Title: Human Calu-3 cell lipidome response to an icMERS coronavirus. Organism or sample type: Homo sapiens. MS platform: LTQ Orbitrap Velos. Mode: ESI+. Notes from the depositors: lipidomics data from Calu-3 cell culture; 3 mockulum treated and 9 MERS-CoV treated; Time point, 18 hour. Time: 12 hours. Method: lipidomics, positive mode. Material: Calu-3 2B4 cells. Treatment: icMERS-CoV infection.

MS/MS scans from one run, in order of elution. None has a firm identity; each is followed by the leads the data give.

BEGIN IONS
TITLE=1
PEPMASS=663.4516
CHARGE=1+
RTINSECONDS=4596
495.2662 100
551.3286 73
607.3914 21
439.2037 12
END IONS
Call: Tentatively Tris(2,4-di-tert-butylphenyl)phosphate, CC(C)(C)c1ccc(OP(=O)(Oc2ccc(C(C)(C)C)cc2C(C)(C)C)Oc2ccc(C(C)(C)C)cc2C(C)(C)C)c(C(C)(C)C)c1 (C42H63O4P, [M+H]+). Likely class: Organic phosphoric acids and derivatives. (p = 0.54).
Peaks: 439.2037 C26H32O4P+; 495.2662 C30H40O4P+; 551.3286 C34H48O4P+; 607.3914 C38H56O4P+
Structure candidates for C42H63O4P [M+H]+, most likely first: 0.54 Tris(2,4-di-tert-butylphenyl)phosphate, CC(C)(C)c1ccc(OP(=O)(Oc2ccc(C(C)(C)C)cc2C(C)(C)C)Oc2ccc(C(C)(C)C)cc2C(C)(C)C)c(C(C)(C)C)c1; 0.04 tris(3,5-ditert-butylphenyl) phosphate, CC(C)(C)c1cc(OP(=O)(Oc2cc(C(C)(C)C)cc(C(C)(C)C)c2)Oc2cc(C(C)(C)C)cc(C(C)(C)C)c2)cc(C(C)(C)C)c1; 0.42 none of these

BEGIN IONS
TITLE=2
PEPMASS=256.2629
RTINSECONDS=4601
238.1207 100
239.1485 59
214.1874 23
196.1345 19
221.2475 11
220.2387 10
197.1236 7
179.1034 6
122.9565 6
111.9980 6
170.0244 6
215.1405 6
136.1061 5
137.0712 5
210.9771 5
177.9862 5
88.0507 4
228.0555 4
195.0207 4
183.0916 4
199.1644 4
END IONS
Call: Best ion formula, uncertain: C16H34NO+. Much of the strong signal is not assigned to this ion.

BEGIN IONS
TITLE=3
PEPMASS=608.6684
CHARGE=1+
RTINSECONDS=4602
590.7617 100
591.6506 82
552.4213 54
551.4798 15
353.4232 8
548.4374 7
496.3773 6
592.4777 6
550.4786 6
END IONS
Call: Reads as inorganic or metal-containing ion. (p = 0.80)

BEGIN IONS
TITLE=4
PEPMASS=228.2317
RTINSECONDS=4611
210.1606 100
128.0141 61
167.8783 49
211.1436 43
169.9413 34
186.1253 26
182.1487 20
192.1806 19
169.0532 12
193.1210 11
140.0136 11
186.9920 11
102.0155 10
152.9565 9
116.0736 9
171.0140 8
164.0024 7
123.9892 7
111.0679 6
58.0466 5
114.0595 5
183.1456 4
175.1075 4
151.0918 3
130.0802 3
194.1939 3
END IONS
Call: Best ion formula, uncertain: C14H30NO+. A better scan would help confirm this. Much of the strong signal is not assigned to this ion.

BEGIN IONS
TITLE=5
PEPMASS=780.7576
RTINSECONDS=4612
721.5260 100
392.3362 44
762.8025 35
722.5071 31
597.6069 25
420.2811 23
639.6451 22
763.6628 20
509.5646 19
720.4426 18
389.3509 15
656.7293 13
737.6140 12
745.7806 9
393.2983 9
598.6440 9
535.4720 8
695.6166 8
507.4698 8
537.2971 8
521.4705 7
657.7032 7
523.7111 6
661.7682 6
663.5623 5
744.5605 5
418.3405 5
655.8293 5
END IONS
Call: Best ion formula, uncertain: C53H98NO2+. Much of the strong signal is not assigned to this ion.

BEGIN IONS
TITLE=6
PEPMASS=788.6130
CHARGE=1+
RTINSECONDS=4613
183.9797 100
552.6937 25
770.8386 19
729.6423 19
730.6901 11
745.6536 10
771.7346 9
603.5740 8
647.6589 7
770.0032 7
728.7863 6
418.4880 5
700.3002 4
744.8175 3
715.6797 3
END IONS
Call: A weak lead: PC 36:1, C44H86NO8P, [M+H]+. (p = 0.58)

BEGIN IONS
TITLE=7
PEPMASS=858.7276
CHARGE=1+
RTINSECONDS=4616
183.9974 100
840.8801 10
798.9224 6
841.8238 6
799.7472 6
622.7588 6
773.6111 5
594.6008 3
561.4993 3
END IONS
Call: Best ion formula, uncertain: C50H101NO7P+. Another ion of the same compound would help confirm this. Much of the strong signal is not assigned to this ion.

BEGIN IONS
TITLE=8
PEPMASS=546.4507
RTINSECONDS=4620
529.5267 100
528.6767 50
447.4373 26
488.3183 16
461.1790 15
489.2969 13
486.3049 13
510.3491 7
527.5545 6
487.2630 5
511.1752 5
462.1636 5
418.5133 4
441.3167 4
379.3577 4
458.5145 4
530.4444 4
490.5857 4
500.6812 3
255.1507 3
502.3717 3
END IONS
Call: Best ion formula, uncertain: C34H60NO4+. A better scan would help confirm this. Much of the strong signal is not assigned to this ion.
